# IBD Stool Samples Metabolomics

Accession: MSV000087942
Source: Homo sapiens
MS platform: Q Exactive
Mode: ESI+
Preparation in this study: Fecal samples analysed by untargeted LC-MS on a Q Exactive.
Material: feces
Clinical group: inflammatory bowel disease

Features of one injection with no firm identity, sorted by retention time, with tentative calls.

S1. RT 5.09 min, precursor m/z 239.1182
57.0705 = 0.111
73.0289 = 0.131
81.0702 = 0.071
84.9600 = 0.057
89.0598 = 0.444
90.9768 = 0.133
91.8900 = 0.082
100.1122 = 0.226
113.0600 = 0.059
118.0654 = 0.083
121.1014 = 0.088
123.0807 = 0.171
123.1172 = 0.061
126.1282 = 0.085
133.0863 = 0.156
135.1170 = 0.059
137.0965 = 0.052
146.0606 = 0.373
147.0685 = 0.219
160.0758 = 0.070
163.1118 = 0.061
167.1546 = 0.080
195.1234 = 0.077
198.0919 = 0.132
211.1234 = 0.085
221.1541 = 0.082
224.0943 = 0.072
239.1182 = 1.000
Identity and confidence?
Best ion formula, uncertain: C15H15N2O+. This scan alone may not settle the call.

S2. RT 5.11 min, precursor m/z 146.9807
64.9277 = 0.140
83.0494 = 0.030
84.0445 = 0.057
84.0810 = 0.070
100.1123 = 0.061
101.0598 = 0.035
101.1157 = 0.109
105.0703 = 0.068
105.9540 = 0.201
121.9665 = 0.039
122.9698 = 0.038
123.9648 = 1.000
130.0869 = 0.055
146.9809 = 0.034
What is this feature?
Reads as inorganic or metal-containing ion.

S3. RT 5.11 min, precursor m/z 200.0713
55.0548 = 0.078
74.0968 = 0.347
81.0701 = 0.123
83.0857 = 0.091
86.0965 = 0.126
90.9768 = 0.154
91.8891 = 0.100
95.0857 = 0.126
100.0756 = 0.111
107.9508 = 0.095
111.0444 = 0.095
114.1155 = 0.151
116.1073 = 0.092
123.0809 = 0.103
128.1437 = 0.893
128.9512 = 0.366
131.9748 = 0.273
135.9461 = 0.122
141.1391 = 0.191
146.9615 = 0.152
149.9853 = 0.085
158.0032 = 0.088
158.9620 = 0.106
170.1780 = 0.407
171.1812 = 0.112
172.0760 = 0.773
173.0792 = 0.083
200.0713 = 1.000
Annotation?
Losses from the precursor: CO to 172.0760. Low-mass fragments fit 123.0809 C8H11O+. Formula: undetermined. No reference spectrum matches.

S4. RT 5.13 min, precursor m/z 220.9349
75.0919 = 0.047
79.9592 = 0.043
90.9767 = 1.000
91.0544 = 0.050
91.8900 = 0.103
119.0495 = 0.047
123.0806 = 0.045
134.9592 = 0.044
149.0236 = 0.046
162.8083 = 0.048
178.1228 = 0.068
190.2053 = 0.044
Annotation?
Reads as inorganic or metal-containing ion. This scan alone may not settle the call.

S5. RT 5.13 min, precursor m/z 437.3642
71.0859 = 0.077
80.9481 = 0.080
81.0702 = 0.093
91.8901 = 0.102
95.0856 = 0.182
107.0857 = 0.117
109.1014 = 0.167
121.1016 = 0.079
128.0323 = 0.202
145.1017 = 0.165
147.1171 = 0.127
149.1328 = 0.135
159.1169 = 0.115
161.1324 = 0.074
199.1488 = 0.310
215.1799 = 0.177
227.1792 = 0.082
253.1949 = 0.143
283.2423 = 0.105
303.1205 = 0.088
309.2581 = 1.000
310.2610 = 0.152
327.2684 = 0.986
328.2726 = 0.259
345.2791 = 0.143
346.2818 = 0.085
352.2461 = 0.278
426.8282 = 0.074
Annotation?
Ion C27H49O4+, likely [M+H]+ of C27H48O4; structure open. Some main peaks are unassigned, so the spectrum may be mixed.

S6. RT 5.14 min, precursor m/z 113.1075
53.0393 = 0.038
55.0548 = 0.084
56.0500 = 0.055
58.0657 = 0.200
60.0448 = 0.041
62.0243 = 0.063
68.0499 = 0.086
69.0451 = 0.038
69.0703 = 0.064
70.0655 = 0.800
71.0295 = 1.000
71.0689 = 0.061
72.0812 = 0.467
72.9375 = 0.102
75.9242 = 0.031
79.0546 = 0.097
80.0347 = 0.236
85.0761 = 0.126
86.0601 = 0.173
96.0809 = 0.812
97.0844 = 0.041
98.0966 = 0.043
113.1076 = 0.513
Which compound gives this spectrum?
Composition C6H13N2+; not identified further.
Annotated peaks: m/z 55.0548 C4H7+ (C2H6N2 lost); m/z 56.0500 C3H6N+ (C3H7N lost); m/z 58.0657 C3H8N+ (C3H5N lost); m/z 68.0499 C4H6N+ (C2H7N lost); m/z 69.0703 C5H9+ (CH4N2 lost); m/z 70.0655 C4H8N+ (C2H5N lost); m/z 72.0812 C4H10N+ (C2H3N lost); m/z 85.0761 C4H9N2+ (C2H4 lost); m/z 96.0809 C6H10N+ (NH3 lost); m/z 113.1076 C6H13N2+ (precursor)

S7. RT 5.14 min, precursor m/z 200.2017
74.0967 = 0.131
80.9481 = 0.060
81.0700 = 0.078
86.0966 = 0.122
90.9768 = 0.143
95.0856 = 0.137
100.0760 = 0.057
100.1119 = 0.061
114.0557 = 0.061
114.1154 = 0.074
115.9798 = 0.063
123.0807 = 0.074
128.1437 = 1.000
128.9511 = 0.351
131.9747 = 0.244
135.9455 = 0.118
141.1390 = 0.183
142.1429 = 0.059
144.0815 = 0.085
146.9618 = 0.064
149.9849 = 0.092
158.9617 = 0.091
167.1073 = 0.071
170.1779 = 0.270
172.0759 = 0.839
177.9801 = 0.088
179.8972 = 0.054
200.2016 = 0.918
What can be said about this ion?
Best ion formula, uncertain: C12H26NO+. This scan alone may not settle the call.

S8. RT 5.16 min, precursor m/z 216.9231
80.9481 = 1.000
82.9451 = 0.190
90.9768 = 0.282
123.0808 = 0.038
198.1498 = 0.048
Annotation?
Likely salt cluster ion: C2O2ClF3Na3+.

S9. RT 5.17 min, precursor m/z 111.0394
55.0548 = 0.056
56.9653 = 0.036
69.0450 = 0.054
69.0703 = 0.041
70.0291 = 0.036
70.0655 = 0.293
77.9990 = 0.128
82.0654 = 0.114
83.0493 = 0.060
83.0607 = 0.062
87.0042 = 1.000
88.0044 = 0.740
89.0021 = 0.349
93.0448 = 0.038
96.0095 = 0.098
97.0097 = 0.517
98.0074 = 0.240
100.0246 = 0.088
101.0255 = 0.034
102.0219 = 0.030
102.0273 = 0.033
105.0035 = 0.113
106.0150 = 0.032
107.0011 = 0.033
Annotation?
Formula: undetermined. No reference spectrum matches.

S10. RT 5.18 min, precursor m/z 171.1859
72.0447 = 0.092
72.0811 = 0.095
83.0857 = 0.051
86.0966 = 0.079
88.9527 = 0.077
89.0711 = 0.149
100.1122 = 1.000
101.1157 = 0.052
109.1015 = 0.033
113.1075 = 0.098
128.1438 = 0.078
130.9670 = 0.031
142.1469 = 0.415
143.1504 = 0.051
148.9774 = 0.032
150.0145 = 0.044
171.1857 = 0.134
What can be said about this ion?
Ion C10H23N2+, likely [M+H]+ of C10H22N2; structure open.
Ranked candidates for C10H22N2 [M+H]+: N,N,N',N'-tetraethylethene-1,2-diamine, CCN(C=CN(CC)CC)CC, p=0.17; something else, p=0.83
Annotated peaks: m/z 72.0811 C4H10N+ (C6H13N lost); m/z 83.0857 C6H11+ (C4H12N2 lost); m/z 86.0966 C5H12N+ (C5H11N lost); m/z 100.1122 C6H14N+ (C4H9N lost); m/z 113.1075 C6H13N2+ (C4H10 lost); m/z 128.1438 C8H18N+ (C2H5N lost); m/z 171.1857 C10H23N2+ (precursor)

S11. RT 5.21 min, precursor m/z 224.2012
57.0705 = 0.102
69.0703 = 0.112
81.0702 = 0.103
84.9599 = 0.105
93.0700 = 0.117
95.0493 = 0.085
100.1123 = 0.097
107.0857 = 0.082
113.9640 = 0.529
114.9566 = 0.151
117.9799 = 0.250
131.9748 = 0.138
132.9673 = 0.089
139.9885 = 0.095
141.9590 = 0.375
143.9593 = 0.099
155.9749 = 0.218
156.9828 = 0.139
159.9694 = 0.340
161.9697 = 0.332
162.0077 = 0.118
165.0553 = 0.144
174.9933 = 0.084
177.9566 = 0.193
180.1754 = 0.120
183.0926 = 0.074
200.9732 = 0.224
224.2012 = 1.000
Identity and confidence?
Composition C14H26NO+; not identified further. Some main peaks are unassigned, so the spectrum may be mixed.

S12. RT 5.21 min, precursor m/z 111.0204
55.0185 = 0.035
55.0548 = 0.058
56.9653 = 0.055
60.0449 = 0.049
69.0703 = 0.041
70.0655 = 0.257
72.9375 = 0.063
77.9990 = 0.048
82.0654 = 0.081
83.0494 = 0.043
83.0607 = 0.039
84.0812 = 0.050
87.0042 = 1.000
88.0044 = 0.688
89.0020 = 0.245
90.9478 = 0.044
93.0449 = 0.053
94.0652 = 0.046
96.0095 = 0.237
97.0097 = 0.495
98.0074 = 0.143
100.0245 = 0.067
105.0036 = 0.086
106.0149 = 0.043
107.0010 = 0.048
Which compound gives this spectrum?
Formula: undetermined. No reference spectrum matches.

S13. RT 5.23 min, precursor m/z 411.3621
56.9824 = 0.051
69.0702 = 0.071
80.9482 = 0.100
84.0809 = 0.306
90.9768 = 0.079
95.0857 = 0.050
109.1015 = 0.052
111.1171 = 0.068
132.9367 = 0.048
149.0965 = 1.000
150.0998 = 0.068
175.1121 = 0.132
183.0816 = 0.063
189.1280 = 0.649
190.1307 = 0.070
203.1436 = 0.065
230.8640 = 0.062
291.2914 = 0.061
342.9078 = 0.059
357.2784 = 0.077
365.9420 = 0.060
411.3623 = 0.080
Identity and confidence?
Low-mass fragments fit 149.0965 C10H13O+, 111.1171 C8H15+, 109.1015 C8H13+, 95.0857 C7H11+, 84.0809 C5H10N+, 69.0702 C5H9+. Formula: undetermined. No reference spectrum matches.

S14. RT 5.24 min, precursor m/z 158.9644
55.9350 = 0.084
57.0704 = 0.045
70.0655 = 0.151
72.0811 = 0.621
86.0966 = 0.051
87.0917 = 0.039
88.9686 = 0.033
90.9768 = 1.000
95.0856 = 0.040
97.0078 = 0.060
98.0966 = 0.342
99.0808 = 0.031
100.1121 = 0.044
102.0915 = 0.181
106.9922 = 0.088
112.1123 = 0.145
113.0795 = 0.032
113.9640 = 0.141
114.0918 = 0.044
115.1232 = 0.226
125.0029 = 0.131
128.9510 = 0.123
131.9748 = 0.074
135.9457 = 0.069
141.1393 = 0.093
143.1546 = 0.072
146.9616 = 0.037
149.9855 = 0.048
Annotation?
Formula: undetermined. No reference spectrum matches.

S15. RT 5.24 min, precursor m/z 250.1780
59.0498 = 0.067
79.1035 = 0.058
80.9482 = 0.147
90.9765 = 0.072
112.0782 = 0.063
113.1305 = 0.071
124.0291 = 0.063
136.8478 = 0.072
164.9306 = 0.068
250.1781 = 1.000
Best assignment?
Composition C13H25NNaO2+; not identified further. This ion alone may not settle the call.

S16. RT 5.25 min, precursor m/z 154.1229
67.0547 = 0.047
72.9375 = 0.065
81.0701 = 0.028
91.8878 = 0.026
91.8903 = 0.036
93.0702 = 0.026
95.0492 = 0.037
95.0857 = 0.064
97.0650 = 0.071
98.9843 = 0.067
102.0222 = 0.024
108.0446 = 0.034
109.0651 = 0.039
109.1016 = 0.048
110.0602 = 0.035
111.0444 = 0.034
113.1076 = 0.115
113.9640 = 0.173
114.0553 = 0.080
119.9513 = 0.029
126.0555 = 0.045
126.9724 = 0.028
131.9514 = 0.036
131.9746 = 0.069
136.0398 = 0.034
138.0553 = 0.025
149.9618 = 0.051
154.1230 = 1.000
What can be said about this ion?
Best ion formula, uncertain: C9H16NO+.

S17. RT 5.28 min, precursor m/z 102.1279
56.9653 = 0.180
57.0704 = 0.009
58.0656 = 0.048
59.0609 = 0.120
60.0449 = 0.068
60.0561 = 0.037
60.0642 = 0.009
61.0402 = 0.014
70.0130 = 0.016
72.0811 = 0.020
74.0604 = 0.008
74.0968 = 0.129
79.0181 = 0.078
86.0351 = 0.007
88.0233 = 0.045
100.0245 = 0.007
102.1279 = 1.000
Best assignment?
Ion C6H16N+, likely [M+H]+ of C6H15N; structure open.

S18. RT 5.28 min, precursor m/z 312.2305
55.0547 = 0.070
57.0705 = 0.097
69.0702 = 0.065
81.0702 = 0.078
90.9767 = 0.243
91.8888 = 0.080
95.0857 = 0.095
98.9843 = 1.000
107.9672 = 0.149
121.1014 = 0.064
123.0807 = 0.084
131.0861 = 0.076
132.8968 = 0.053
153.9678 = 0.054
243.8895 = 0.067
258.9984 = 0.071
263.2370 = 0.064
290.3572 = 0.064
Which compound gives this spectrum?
Best ion formula, uncertain: C14H35NO4P+.
Annotated peaks: m/z 55.0547 C4H7+; m/z 57.0705 C4H9+; m/z 69.0702 C5H9+; m/z 81.0702 C6H9+; m/z 95.0857 C7H11+; m/z 98.9843 H4O4P+; m/z 121.1014 C9H13+ (C5H22NO4P lost); m/z 123.0807 C8H11O+ (C6H24NO3P lost); m/z 131.0861 C10H11+ (C4H24NO4P lost)

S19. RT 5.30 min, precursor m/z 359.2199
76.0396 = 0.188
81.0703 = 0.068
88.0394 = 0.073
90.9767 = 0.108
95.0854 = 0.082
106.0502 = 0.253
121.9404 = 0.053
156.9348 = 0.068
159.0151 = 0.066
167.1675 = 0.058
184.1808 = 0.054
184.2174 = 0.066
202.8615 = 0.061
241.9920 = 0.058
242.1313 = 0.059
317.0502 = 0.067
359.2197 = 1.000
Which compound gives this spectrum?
Composition C20H32NaO4+; not identified further. This ion alone may not settle the call.
